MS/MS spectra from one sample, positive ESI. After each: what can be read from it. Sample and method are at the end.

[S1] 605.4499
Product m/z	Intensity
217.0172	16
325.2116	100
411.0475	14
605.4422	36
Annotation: Formula candidates: C35H61N2O6+ 0.10. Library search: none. Elutes at 2.0 min.

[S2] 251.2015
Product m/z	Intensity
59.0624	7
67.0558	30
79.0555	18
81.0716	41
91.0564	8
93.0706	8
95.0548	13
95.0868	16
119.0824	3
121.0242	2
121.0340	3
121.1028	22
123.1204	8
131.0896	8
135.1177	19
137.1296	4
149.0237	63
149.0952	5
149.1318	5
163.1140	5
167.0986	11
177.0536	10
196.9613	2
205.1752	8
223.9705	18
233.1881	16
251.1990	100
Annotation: Best ion formula, uncertain: C16H27O2+. The call may need more than this one scan. Elutes at 2.3 min.

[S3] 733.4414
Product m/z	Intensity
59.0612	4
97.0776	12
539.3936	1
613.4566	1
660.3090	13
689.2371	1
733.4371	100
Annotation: Small ions: 97.0776 C5H9N2+, 59.0612 C2H7N2+. Formula: undetermined. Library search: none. Elutes at 2.7 min.

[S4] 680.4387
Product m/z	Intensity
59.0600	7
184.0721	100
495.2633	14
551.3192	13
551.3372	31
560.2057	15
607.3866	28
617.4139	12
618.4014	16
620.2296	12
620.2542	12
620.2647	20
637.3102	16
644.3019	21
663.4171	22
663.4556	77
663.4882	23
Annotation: Neutral losses: NH3 to 663.4171. Small ions: 59.0600 C2H7N2+. Formula: undetermined. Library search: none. Elutes at 2.8 min.

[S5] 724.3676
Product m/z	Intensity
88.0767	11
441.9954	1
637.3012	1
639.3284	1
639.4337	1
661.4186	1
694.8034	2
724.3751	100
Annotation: Small ions: 88.0767 C4H10NO+. Formula candidates: C40H54NO11+ 0.14. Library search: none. Elutes at 2.8 min.

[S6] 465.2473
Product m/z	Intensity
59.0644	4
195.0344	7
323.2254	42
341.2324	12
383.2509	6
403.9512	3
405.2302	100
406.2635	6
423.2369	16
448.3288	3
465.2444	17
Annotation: Neutral losses: C2H2O to 423.2369, C2H4O2 to 405.2302. Formula: undetermined. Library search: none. Elutes at 3.4 min.

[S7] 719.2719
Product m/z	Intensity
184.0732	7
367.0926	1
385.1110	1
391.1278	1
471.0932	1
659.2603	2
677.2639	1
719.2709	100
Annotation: Neutral losses: C2H2O to 677.2639. Formula candidates: C30H48NaO18+ 0.44. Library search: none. Elutes at 4.8 min.

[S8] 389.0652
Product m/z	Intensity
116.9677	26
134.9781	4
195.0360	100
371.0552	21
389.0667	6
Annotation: The ion at 195.0360 would be the monomer if this is a proton-bound dimer. Neutral losses: H2O to 371.0552. Formula candidates: C13H18N4O6PS+ 0.11. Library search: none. Elutes at 5.7 min.

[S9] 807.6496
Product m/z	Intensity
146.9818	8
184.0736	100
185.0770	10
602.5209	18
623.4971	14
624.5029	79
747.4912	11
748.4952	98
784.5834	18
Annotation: Tentatively the lipid PC 36:0 (C44H88NO8P, [M+NH4]+). Elutes at 6.6 min.
Annotated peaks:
184.0736 = C5H15NO4P+
624.5029 = C33H71NO7P+

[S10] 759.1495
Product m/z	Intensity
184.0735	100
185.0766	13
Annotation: Formula candidates: C33H31N2O19+ 0.15. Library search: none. Elutes at 6.8 min.

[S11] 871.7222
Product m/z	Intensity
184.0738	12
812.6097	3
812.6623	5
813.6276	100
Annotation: Best ion formula, uncertain: C50H100N2O7P+. Some main peaks are unassigned, so the spectrum may be mixed. Elutes at 7.5 min.

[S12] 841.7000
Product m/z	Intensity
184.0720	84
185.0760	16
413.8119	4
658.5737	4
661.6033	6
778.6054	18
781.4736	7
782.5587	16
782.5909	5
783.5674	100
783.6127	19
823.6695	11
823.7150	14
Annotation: Best ion formula, uncertain: C49H96N2O6P+. What was isolated is the M+2 isotope of that ion. Elutes at 8.1 min.

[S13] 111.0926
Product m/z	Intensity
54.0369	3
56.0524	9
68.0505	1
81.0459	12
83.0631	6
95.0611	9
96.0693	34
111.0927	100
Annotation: Neutral losses: C2H4 to 83.0631. Small ions: 95.0611 C5H7N2+, 81.0459 C4H5N2+. Formula: undetermined. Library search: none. Elutes at 9.8 min.

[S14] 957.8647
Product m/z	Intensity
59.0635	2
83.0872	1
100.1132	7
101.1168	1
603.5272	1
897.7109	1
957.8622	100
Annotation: Best ion formula, uncertain: C61H114NO6+. What was isolated is the M+1 isotope of that ion. Elutes at 10.5 min.

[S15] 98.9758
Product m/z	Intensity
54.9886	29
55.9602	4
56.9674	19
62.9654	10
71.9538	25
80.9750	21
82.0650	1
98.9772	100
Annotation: Likely inorganic or metal-containing ion. Elutes at 16.5 min.

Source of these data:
Species: Homo sapiens
Method: positive mode QTOF
Material: fasted plasma
Clinical group: bipolar disorder (type I)
Dataset: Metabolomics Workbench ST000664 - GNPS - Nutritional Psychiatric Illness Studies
